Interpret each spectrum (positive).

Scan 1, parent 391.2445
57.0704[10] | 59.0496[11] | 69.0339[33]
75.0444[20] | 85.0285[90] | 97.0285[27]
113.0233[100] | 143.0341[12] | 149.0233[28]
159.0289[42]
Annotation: Small ions: 159.0289 C6H7O5+, 143.0341 C6H7O4+, 113.0233 C5H5O3+, 97.0285 C5H5O2+, 85.0285 C4H5O2+, 75.0444 C3H7O2+, 69.0339 C4H5O+, 59.0496 C3H7O+, 57.0704 C4H9+. It comes off at 679 s.

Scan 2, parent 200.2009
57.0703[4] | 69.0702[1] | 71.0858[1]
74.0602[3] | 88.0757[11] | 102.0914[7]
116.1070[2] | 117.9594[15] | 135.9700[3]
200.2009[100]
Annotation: Ion formula C12H26NO+; adduct and structure open. Likely class: Fatty Acyls. It comes off at 682 s.
Annotated peaks: 200.2009 C12H26NO+ (precursor) | 116.1070 C6H14NO+ | 102.0914 C5H12NO+ | 88.0757 C4H10NO+ | 74.0602 C3H8NO+ | 71.0858 C5H11+ | 69.0702 C5H9+ | 57.0703 C4H9+

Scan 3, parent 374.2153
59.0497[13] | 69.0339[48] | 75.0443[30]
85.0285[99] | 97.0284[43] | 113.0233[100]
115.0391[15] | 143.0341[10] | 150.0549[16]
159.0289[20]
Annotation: Tentative composition C18H32NO7+. It comes off at 679 s.
Annotated peaks: 159.0289 C6H7O5+ | 150.0549 C8H8NO2+ | 143.0341 C6H7O4+ | 115.0391 C5H7O3+ | 113.0233 C5H5O3+ | 97.0284 C5H5O2+ | 85.0285 C4H5O2+ | 75.0443 C3H7O2+ | 69.0339 C4H5O+ | 59.0497 C3H7O+

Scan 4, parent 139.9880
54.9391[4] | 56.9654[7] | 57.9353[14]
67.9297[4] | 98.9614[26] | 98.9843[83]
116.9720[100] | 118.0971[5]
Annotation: Reads as inorganic or metal-containing ion. It comes off at 664 s.

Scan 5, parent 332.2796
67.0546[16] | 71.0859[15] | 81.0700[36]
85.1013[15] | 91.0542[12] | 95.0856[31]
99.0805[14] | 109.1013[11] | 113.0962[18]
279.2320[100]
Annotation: Likely formula C18H34O4 ([M+NH4]+, ion C18H38NO4+). It comes off at 658 s.
Annotated peaks: 279.2320 C18H31O2+ | 113.0962 C7H13O+ | 109.1013 C8H13+ | 99.0805 C6H11O+ | 95.0856 C7H11+ | 91.0542 C7H7+ | 85.1013 C6H13+ | 81.0700 C6H9+ | 71.0859 C5H11+ | 67.0546 C5H7+

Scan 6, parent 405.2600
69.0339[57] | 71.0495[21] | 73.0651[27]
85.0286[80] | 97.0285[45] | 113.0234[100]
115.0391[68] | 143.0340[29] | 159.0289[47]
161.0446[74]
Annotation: Small ions: 161.0446 C6H9O5+, 159.0289 C6H7O5+, 143.0340 C6H7O4+, 115.0391 C5H7O3+, 113.0234 C5H5O3+, 97.0285 C5H5O2+, 85.0286 C4H5O2+, 73.0651 C4H9O+, 71.0495 C4H7O+, 69.0339 C4H5O+. It comes off at 691 s.

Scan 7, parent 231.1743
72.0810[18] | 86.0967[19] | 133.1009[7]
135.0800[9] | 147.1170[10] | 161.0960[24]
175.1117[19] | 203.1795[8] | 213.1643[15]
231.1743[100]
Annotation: Neutral losses: H2O to 213.1643, CO to 203.1795, C4H8 to 175.1117. Small ions: 147.1170 C11H15+, 133.1009 C10H13+. It comes off at 672 s.

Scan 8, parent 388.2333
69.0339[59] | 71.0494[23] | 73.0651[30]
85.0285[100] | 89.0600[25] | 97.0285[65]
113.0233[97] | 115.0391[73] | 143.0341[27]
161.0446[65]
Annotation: Candidate ion formulas, none certain: C19H34NO7+ (score 0.90, explains 100%). Under C19H34NO7+: peaks explained: 161.0446 C6H9O5+, 143.0341 C6H7O4+, 115.0391 C5H7O3+, 113.0233 C5H5O3+, 97.0285 C5H5O2+, 89.0600 C4H9O2+, 85.0285 C4H5O2+, 73.0651 C4H9O+, 71.0494 C4H7O+, 69.0339 C4H5O+. It comes off at 691 s.

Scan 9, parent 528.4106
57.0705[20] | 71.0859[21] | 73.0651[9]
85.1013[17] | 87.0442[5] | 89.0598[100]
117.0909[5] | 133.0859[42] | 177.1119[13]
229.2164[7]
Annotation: [M+NH4]+ of C26H54O9; probably CCCCCCCCCCOCCOCCOCCOCCOCCOCCOCCOCCO or a near isomer. Likely class: Organooxygen compounds. It comes off at 692 s.
Annotated peaks: 229.2164 C14H29O2+ | 177.1119 C8H17O4+ | 133.0859 C6H13O3+ | 117.0909 C6H13O2+ | 89.0598 C4H9O2+ | 87.0442 C4H7O2+ | 85.1013 C6H13+ | 73.0651 C4H9O+ | 71.0859 C5H11+ | 57.0705 C4H9+
Structure candidates for C26H54O9 [M+NH4]+, most likely first: CCCCCCCCCCOCCOCCOCCOCCOCCOCCOCCOCCO, p=71% | none of these, p=29%

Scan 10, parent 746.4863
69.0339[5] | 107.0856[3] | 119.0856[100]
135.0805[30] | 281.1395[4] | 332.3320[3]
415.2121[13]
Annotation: Candidate ion formulas, none certain: C42H68NO10+ (score 0.17, explains 91%). Small ions: 135.0805 C9H11O+, 119.0856 C9H11+. It comes off at 657 s.

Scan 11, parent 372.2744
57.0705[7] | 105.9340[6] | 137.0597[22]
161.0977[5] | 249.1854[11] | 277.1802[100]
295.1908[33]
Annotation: Tentative composition C20H38NO5+. It comes off at 676 s.
Annotated peaks: 295.1908 C17H27O4+ | 277.1802 C17H25O3+ | 137.0597 C8H9O2+ | 57.0705 C4H9+

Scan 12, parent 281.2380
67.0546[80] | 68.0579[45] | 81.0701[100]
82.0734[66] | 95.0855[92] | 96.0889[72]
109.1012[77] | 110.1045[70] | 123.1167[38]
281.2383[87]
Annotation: Tentative composition C18H31O2+. What was isolated is the M+2 isotope of that ion. It comes off at 689 s.

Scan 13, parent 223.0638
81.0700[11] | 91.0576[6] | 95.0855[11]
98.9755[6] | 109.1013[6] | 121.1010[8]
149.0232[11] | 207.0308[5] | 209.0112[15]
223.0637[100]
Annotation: Small ions: 95.0855 C7H11+, 81.0700 C6H9+. It comes off at 672 s.

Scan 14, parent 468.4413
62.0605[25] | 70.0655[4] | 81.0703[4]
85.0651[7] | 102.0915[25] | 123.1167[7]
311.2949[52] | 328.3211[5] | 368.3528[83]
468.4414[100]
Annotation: [M+H]+ of C29H57NO3; probably CCCCCCCCCCCCCCCCCC(=O)OCCN1C(C)(C)CC(O)CC1(C)C or a near isomer. It comes off at 674 s.
Annotated peaks: 468.4414 C29H58NO3+ (precursor) | 368.3528 C23H46NO2+ | 328.3211 C20H42NO2+ | 311.2949 C20H39O2+ | 123.1167 C9H15+ | 102.0915 C5H12NO+ | 85.0651 C5H9O+ | 81.0703 C6H9+ | 70.0655 C4H8N+ | 62.0605 C2H8NO+
Structure candidates for C29H57NO3 [M+H]+, most likely first: CCCCCCCCCCCCCCCCCC(=O)OCCN1C(C)(C)CC(O)CC1(C)C, p=72% | none of these, p=28%

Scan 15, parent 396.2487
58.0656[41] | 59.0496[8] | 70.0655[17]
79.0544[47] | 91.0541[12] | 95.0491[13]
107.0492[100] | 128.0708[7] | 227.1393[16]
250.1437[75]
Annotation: Candidate ion formulas, none certain: C20H34N3O5+ (score 0.11, explains 88%). Small ions: 128.0708 C6H10NO2+, 107.0492 C7H7O+, 95.0491 C6H7O+, 91.0541 C7H7+, 79.0544 C6H7+, 70.0655 C4H8N+, 59.0496 C3H7O+, 58.0656 C3H8N+. Often a marker: 70.0655 (proline immonium); isomers are possible. It comes off at 682 s.

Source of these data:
Source given for the study: 818|Bacteroides thetaiotaomicron
MS platform: Q Exactive
Preparation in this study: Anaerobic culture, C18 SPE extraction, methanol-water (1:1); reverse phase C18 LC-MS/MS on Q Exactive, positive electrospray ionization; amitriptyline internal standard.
Run details: treatment: Lettuce extract; medium: PSB; extract: C18 SPE, methanol-water (1:1); time: 0 h; method: C18 reverse phase, positive mode, Q Exactive
Study: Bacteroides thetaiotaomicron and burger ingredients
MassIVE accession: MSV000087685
